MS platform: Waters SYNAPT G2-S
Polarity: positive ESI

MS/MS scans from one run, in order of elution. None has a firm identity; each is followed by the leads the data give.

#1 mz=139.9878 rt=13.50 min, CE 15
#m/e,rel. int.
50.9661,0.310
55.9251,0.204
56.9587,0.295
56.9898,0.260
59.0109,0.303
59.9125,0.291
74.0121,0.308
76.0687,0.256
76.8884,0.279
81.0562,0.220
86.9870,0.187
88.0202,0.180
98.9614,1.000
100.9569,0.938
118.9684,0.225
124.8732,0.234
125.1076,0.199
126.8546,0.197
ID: Likely inorganic or metal-containing ion. A better scan would help confirm this. (p = 0.78)

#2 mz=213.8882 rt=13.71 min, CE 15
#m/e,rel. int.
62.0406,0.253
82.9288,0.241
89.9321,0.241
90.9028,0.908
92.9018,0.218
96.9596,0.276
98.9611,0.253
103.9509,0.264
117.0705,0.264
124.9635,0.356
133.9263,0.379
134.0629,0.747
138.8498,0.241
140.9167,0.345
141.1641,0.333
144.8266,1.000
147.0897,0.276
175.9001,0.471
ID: Unknown.

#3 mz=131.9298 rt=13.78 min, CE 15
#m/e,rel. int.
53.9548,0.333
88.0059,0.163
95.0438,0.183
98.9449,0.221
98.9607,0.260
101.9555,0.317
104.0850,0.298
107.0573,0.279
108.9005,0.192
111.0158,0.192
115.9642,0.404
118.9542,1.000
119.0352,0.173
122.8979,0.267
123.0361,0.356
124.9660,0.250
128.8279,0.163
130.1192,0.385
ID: Likely inorganic or metal-containing ion. A better scan would help confirm this. (p = 0.78)

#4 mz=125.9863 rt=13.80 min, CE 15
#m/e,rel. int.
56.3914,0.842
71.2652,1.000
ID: Likely inorganic or metal-containing ion. A better scan would help confirm this. (p = 0.57) The spectrum may be mixed.

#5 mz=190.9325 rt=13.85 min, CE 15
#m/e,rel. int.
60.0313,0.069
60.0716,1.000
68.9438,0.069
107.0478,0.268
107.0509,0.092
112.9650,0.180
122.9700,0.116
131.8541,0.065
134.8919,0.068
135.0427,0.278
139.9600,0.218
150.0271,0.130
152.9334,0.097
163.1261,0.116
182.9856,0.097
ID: Likely inorganic or metal-containing ion. A better scan would help confirm this. (p = 0.78)

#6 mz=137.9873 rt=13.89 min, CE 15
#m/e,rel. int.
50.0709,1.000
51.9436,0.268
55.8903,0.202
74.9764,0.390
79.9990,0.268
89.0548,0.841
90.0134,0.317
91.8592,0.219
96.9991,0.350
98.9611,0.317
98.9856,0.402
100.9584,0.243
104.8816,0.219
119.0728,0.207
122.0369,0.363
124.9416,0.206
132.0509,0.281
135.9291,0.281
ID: Likely inorganic or metal-containing ion. A better scan would help confirm this. (p = 0.78)

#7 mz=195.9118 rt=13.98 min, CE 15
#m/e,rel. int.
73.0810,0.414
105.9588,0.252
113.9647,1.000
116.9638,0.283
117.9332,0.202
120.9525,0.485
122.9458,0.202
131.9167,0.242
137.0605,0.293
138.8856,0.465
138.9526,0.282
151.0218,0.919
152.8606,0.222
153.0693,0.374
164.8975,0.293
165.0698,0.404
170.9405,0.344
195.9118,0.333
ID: Likely inorganic or metal-containing ion. A better scan would help confirm this. (p = 0.78)

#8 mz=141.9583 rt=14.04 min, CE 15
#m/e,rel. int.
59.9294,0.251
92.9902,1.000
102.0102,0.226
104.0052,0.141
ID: Likely inorganic or metal-containing ion. A better scan would help confirm this. (p = 0.77)

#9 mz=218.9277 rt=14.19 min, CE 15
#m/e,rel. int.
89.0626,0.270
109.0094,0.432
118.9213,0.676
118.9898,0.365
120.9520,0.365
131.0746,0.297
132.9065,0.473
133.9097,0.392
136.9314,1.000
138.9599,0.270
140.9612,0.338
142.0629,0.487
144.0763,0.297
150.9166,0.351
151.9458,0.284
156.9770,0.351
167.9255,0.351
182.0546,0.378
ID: Precursor loses H3PO4 to 120.9520.

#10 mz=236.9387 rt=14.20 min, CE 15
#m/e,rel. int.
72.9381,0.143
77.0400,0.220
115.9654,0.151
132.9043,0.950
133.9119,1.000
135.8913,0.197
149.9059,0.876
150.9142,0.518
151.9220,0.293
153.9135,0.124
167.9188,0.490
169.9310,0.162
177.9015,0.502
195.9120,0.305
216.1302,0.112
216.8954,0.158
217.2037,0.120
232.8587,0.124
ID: Likely inorganic or metal-containing ion. A better scan would help confirm this. (p = 0.78)

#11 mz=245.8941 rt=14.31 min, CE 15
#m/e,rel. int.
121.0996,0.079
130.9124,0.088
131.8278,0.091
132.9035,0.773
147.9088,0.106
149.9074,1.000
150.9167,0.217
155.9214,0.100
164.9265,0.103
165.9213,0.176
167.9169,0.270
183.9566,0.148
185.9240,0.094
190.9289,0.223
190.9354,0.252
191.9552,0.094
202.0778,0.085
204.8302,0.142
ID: Likely inorganic or metal-containing ion. (p = 0.80)

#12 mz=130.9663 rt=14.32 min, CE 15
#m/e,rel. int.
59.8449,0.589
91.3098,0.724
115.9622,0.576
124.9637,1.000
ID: Likely inorganic or metal-containing ion. A better scan would help confirm this. (p = 0.78)

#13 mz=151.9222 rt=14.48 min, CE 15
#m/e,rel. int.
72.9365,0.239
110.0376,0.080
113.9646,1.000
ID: Likely inorganic or metal-containing ion. A better scan would help confirm this. (p = 0.78)

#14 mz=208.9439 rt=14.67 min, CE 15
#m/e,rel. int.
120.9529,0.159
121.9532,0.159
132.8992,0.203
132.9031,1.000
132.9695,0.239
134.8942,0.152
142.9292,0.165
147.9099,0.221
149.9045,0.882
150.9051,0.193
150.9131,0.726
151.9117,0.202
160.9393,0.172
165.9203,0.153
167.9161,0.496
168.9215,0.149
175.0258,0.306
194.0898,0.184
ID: Likely inorganic or metal-containing ion. A better scan would help confirm this. (p = 0.78)

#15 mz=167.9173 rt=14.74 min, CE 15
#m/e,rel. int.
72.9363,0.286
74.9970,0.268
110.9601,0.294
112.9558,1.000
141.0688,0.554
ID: Likely inorganic or metal-containing ion. A better scan would help confirm this. (p = 0.78)

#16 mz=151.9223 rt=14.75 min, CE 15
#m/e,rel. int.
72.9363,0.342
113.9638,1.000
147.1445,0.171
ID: Likely inorganic or metal-containing ion. A better scan would help confirm this. (p = 0.77)

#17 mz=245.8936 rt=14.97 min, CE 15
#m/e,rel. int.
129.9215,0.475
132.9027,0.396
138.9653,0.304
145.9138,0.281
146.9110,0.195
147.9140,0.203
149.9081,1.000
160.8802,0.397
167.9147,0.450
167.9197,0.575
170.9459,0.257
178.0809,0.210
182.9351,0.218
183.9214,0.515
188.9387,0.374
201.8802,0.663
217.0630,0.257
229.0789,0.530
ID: Likely inorganic or metal-containing ion. A better scan would help confirm this. (p = 0.78)

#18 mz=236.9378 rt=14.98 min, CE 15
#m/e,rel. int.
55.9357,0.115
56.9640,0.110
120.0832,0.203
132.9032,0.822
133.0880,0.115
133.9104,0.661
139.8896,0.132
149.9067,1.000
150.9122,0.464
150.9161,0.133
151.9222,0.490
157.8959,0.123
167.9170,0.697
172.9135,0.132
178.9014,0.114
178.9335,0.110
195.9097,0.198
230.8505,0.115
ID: Likely inorganic or metal-containing ion. (p = 0.80)
